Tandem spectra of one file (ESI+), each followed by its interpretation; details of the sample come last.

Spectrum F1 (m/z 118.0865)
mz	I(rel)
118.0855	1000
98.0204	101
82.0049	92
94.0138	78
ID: Ion formula probably C5H12NO2+. Eluted at 5.4 min.

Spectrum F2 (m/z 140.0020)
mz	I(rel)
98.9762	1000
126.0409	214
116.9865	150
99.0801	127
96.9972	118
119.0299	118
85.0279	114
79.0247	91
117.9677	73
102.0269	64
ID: Ion formula probably C2H6NO4S+. A better scan would help confirm this. Eluted at 5.5 min.

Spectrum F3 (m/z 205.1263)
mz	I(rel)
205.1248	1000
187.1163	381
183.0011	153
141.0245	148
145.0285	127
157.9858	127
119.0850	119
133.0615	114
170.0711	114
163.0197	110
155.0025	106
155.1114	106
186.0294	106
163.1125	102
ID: Neutral losses: H2O to 187.1163. No confident formula. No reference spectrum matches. Eluted at 5.5 min.

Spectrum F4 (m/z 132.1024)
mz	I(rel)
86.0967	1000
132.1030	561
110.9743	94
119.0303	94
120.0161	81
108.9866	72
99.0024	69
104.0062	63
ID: Neutral losses: CH2O2 to 86.0967. Formula candidates: C6H14NO2+ (37% of fragment height). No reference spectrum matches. Eluted at 5.7 min.

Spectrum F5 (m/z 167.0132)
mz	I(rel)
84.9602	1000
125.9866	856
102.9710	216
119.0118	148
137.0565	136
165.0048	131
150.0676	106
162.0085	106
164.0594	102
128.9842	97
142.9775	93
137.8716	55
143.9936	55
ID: Likely manganese adduct ion: MnC6H10NO+. Estimated probability 0.63. Eluted at 5.8 min.

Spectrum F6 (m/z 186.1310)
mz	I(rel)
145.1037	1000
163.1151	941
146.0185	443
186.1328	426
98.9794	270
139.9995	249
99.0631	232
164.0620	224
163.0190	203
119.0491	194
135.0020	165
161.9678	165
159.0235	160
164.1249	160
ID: Ion formula probably C10H20NS+. Much of the strong signal is not assigned to this ion. Eluted at 5.8 min.

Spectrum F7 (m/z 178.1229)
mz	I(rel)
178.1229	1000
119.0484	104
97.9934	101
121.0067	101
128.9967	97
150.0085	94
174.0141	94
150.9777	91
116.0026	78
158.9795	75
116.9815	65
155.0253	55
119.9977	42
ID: Ion formula probably C11H16NO+. A better scan would help confirm this. Eluted at 5.9 min.

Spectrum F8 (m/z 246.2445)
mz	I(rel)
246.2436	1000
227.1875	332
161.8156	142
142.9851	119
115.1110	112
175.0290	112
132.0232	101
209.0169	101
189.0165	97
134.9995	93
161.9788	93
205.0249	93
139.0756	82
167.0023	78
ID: Ion formula probably C14H32NO2+. A better scan would help confirm this. Eluted at 6.0 min.

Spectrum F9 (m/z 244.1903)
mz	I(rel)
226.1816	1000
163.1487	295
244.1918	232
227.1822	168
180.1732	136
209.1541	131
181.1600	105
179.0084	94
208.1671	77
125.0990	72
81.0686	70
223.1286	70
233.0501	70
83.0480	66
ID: Composition C13H26NO3+; not identified further. Eluted at 6.0 min.

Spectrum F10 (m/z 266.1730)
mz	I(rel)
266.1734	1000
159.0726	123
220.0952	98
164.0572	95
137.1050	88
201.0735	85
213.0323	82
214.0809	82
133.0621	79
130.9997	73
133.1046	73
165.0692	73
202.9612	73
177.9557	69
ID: Composition C13H25NNaO3+; not identified further. Another ion of the same compound would help confirm this. Eluted at 6.0 min.

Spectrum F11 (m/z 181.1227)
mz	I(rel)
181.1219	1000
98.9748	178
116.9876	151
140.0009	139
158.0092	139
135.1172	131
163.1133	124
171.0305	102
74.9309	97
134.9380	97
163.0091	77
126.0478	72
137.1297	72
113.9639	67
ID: Ion formula probably C11H17O2+. A better scan would help confirm this. Eluted at 6.1 min.

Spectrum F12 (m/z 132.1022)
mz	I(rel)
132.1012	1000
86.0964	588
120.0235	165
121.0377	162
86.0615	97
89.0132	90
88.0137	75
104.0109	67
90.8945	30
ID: Composition C6H14NO2+; not identified further. A better scan would help confirm this. Eluted at 6.2 min.

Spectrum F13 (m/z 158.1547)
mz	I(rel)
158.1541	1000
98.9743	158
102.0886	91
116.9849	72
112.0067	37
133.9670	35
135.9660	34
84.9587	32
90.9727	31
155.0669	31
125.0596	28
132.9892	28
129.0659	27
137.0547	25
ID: Ion formula probably C9H20NO+. A better scan would help confirm this. Eluted at 6.3 min.

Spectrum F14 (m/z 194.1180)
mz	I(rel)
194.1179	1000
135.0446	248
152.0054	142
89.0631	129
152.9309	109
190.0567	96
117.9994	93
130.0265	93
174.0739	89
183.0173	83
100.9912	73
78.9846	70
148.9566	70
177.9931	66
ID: Ion formula probably C11H16NO2+. A better scan would help confirm this. Eluted at 6.4 min.

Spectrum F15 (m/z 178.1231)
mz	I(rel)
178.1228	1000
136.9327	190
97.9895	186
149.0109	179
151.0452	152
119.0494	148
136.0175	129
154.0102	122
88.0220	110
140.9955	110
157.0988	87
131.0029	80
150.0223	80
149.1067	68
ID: Ion formula probably C11H16NO+. A better scan would help confirm this. Much of the strong signal is not assigned to this ion. Eluted at 6.4 min.

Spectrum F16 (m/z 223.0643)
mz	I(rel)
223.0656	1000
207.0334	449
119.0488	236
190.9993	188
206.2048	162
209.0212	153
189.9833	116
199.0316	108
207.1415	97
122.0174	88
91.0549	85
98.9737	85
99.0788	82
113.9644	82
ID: No confident formula. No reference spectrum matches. Eluted at 6.5 min.

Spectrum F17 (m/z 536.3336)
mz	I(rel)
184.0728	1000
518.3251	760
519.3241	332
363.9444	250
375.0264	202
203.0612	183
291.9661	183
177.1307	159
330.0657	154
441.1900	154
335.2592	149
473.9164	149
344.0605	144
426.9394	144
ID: Ion formula probably C26H51NO8P+. Much of the strong signal is not assigned to this ion. Eluted at 6.7 min.

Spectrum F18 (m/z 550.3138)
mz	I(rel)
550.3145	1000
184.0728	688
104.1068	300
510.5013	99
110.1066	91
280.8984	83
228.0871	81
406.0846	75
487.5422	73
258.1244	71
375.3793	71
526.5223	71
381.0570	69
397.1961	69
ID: Ion formula probably C26H49NO9P+. Likely class: Glycerophospholipids. Estimated probability 0.81. Eluted at 6.7 min.
Peaks: 104.1068 = C5H14NO+; 184.0728 = C5H15NO4P+; 228.0871 = C10H14NO5+; 258.1244 = C12H21NO3P+; 397.1961 = C17H34O8P+; 550.3145 = precursor

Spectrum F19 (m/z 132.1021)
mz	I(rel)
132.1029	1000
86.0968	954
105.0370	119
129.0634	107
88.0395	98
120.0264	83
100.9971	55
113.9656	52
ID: [M+H]+ of C6H13NO2; a weak lead is Leucine, CC(C)CC(N)C(=O)O or something close to it. Likely class: Carboxylic acids and derivatives. A better scan would help confirm this. Estimated probability 0.56. Eluted at 6.8 min.
Chance of each structure for C6H13NO2 [M+H]+: Leucine, CC(C)CC(N)C(=O)O 0.56; Isoleucine, CCC(C)C(N)C(=O)O 0.06; other 0.38
Peaks: 86.0968 = C5H12N+; 88.0395 = C3H6NO2+; 132.1029 = precursor

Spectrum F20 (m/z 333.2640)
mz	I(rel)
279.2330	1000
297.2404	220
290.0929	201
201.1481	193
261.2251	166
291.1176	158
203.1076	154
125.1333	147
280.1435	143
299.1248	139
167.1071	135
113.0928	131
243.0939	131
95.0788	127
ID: Ion formula probably C18H37O5+. Much of the strong signal is not assigned to this ion. Eluted at 7.0 min.

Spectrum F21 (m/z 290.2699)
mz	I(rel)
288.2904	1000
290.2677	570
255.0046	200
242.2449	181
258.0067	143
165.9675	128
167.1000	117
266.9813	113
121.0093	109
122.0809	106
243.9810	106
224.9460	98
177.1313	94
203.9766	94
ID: Ion formula probably C16H36NO3+. A better scan would help confirm this. Much of the strong signal is not assigned to this ion. Eluted at 7.0 min.

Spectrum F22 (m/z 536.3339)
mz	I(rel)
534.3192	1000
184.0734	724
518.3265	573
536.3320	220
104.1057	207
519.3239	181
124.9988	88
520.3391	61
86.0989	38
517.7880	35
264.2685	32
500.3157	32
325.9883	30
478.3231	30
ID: Composition C26H51NO8P+; not identified further. A better scan would help confirm this. Eluted at 7.0 min.

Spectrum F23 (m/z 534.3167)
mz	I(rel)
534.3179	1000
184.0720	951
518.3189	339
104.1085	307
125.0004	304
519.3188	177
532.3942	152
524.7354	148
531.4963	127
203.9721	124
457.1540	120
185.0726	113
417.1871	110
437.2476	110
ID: Tentatively the lipid PC 18:2 (C26H48NO8P, [M+H]+). Eluted at 7.0 min.

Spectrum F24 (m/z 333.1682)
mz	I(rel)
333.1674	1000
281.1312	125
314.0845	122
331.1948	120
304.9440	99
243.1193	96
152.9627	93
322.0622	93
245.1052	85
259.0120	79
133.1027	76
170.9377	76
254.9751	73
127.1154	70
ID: Ion formula probably C17H26NaO5+. Another ion of the same compound would help confirm this. Eluted at 7.1 min.

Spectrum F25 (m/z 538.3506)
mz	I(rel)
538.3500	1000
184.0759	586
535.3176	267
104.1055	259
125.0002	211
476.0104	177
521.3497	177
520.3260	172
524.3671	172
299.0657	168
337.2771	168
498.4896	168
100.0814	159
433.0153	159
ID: Ion formula probably C26H53NO8P+. Eluted at 7.1 min.

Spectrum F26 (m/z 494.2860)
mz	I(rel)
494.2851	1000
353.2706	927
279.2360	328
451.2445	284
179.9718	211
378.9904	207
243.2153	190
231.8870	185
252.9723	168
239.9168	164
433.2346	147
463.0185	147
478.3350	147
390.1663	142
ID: Ion formula probably C23H45NO8P+. Eluted at 7.3 min.

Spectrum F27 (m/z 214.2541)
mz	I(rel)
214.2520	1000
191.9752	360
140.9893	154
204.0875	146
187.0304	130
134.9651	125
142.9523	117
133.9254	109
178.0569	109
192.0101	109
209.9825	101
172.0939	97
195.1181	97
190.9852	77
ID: Ion formula probably C14H32N+. A better scan would help confirm this. Much of the strong signal is not assigned to this ion. Eluted at 7.3 min.

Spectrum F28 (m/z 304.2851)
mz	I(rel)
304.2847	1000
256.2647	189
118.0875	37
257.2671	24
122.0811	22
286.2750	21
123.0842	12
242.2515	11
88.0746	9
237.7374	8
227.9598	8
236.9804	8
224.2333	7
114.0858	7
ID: Ion formula probably C17H38NO3+. A better scan would help confirm this. Eluted at 7.4 min.

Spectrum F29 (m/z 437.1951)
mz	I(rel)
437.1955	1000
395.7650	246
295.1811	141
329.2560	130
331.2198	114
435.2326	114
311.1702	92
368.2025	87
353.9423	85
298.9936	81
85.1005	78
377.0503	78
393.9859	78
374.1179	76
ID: No confident formula. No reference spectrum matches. Eluted at 7.5 min.

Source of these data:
Organism or sample type: Mus musculus
MS platform: maXis
Health: autism spectrum disorder model
Project: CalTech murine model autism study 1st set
